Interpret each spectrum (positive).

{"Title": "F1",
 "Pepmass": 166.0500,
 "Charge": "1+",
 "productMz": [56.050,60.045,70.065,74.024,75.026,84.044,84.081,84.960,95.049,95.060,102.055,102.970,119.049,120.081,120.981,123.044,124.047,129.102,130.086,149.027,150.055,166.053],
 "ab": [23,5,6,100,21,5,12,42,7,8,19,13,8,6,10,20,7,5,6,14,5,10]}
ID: Ion formula probably C8H8NO3+. This spectrum alone may not be enough to confirm it. Retention time: 22 s.

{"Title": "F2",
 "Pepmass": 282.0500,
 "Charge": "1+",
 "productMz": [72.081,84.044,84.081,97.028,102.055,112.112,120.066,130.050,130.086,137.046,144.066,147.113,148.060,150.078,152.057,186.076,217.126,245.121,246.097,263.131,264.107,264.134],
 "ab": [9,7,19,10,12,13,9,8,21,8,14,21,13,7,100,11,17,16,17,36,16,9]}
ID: By mass alone: 144.066 C6H10NO3+, 130.050 C5H8NO3+, 120.066 C4H10NO3+, 102.055 C4H8NO2+, 84.044 C4H6NO+, 72.081 C4H10N+. Retention time: 23 s.

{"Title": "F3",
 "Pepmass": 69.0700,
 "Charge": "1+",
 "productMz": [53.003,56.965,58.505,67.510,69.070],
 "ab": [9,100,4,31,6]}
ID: Ion formula C5H9+; adduct and structure open. Another ion of the same compound would help confirm this. Some main peaks are unassigned, so the spectrum may be mixed. Retention time: 25 s.

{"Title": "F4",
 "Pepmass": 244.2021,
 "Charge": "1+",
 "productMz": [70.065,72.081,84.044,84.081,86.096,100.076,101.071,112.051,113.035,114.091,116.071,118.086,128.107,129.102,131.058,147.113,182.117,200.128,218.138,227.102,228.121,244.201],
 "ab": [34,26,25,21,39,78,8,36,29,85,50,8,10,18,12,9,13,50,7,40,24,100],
 "label": ["C4H8N+","C4H10N+","C4H6NO+","C5H10N+","C5H12N+","C5H10NO+","C4H9N2O+","C4H6N3O+","C4H5N2O2+","C6H12NO+","C5H10NO2+","C5H12NO2+","C7H14NO+","C6H13N2O+","","C6H15N2O2+","","","","","","C12H26N3O2+ (precursor)"]}
ID: Ion formula C12H26N3O2+; adduct and structure open. A better scan would help confirm this. (p = 0.91). Retention time: 28 s.

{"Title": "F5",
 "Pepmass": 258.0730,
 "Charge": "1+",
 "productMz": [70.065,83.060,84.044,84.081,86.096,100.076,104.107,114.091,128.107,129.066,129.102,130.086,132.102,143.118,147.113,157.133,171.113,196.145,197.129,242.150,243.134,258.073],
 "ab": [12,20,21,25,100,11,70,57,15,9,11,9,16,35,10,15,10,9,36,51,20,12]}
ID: Ranked ion formulas (unconfirmed): C7H17NO7P+, score 0.08. By mass alone: 129.066 C5H9N2O2+, 104.107 C5H14NO+, 86.096 C5H12N+, 84.081 C5H10N+, 84.044 C4H6NO+, 83.060 C4H7N2+, 70.065 C4H8N+. Retention time: 35 s.

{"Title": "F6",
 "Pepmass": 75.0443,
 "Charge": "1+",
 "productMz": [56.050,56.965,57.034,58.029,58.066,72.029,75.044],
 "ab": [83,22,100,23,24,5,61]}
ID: Ion C3H7O2+, likely [M+H]+ of C3H6O2; structure open. Retention time: 57 s.

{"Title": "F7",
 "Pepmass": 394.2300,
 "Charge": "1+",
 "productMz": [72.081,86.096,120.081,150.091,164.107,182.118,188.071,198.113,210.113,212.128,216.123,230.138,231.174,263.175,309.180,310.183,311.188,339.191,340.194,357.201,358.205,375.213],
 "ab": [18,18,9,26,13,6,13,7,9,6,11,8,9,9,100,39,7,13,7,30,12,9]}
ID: By mass alone: 120.081 C8H10N+, 86.096 C5H12N+, 72.081 C4H10N+. Retention time: 64 s.

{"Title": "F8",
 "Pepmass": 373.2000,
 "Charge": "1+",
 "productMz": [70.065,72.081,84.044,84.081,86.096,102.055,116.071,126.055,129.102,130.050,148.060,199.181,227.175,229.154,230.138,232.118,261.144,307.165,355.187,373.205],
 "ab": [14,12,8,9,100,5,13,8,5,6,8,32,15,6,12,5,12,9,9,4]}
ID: By mass alone: 130.050 C5H8NO3+, 116.071 C5H10NO2+, 102.055 C4H8NO2+, 86.096 C5H12N+, 84.081 C5H10N+, 84.044 C4H6NO+, 72.081 C4H10N+, 70.065 C4H8N+. Retention time: 85 s.

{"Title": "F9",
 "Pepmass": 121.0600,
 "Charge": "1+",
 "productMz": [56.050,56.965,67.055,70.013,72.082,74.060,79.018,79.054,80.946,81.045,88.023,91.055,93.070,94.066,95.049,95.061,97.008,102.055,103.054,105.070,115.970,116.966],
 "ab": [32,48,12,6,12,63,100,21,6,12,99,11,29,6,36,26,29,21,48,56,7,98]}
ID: By mass alone: 74.060 C3H8NO+, 56.050 C3H6N+. Retention time: 87 s.

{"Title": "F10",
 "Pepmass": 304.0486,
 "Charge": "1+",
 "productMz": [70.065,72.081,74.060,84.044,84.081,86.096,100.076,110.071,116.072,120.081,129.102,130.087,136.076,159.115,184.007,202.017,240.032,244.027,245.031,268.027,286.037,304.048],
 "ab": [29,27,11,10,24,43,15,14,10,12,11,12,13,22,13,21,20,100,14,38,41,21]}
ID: Ranked ion formulas (unconfirmed): C11H14NO7S+, score 0.87. If right, neutral C11H13NO7S, [M+H]+. If C11H14NO7S+: assigned ions: 286.037 C11H12NO6S+, 268.027 C11H10NO5S+, 244.027 C9H10NO5S+, 240.032 C10H10NO4S+, 202.017 C7H8NO4S+, 184.007 C7H6NO3S+, 136.076 C8H10NO+, 120.081 C8H10N+, 100.076 C5H10NO+, 84.081 C5H10N+, 84.044 C4H6NO+, 74.060 C3H8NO+, 72.081 C4H10N+, 70.065 C4H8N+. Mass differences fit H2O to 286.037, 2 H2O to 268.027, C2H4O2 to 244.027, CH2O2 + H2O to 240.032. Retention time: 88 s.

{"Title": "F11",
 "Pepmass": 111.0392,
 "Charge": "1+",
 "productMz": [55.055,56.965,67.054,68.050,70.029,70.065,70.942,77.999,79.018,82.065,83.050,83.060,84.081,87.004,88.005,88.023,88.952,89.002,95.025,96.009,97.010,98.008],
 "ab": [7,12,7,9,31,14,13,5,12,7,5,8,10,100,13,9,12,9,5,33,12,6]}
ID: Unknown. Retention time: 92 s.

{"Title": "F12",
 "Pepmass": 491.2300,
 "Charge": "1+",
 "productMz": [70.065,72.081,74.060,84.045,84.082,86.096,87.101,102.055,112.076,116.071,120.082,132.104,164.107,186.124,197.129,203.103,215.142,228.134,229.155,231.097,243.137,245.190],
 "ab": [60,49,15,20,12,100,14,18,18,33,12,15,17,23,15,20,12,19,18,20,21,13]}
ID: By mass alone: 116.071 C5H10NO2+, 102.055 C4H8NO2+, 86.096 C5H12N+, 84.082 C5H10N+, 84.045 C4H6NO+, 74.060 C3H8NO+, 72.081 C4H10N+, 70.065 C4H8N+. Retention time: 96 s.

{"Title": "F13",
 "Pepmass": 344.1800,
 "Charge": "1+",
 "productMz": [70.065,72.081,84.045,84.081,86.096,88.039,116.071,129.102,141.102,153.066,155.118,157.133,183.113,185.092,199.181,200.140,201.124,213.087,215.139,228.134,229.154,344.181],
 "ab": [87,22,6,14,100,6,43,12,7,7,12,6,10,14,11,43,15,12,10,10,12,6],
 "label": ["C4H8N+","C4H10N+","C4H6NO+","C5H10N+","C5H12N+","C3H6NO2+","C5H10NO2+","C6H13N2O+","C7H13N2O+","C7H9N2O2+","C8H15N2O+","C8H17N2O+","C9H15N2O2+","C8H13N2O3+","C11H23N2O+","C9H18N3O2+","C9H17N2O3+","C9H13N2O4+","C10H19N2O3+","C10H18N3O3+","C11H21N2O3+","C15H26N3O6+ (precursor)"]}
ID: Ion formula probably C15H26N3O6+. (p = 0.64). Retention time: 98 s.

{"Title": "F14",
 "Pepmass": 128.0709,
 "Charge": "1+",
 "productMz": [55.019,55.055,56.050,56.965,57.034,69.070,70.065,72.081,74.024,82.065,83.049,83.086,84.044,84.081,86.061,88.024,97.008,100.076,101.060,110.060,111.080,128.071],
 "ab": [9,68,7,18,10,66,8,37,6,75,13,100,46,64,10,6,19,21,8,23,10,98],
 "label": ["C3H3O+","C4H7+","C3H6N+","","C3H5O+","C5H9+","C4H8N+","C4H10N+","C2H4NO2+","C5H8N+","C5H7O+","","C4H6NO+","C5H10N+","C4H8NO+","","","C5H10NO+","C5H9O2+","C6H8NO+","","C6H10NO2+ (precursor)"]}
ID: Ion formula C6H10NO2+; adduct and structure open. (p = 1.00). Retention time: 105 s.

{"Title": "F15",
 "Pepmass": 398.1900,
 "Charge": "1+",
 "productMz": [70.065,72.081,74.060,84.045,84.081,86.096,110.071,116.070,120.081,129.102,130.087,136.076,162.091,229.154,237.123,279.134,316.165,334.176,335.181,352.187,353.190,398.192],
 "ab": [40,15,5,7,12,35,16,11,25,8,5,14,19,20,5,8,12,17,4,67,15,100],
 "label": ["C4H8N+","C4H10N+","C3H8NO+","C4H6NO+","C5H10N+","C5H12N+","C5H8N3+","C5H10NO2+","C8H10N+","C6H13N2O+","C6H12NO2+","C8H10NO+","C10H12NO+","C11H21N2O3+","C12H17N2O3+","C14H19N2O4+","C17H22N3O3+","C17H24N3O4+","","C17H26N3O5+","","C18H28N3O7+ (precursor)"]}
ID: Ion formula probably C18H28N3O7+. (p = 0.72). Retention time: 115 s.

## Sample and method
Organism: Mus musculus
Instrument: Q Exactive
Study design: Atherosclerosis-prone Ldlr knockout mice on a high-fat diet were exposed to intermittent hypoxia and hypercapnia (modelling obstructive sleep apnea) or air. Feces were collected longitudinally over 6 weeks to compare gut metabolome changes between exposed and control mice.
Health: healthy
Material: feces
Genotype: Ldlr knockout
Time: age 15 weeks
Treatment: air (control)
Medium: high-fat diet
Method: RPLC positive mode Q Exactive
Study: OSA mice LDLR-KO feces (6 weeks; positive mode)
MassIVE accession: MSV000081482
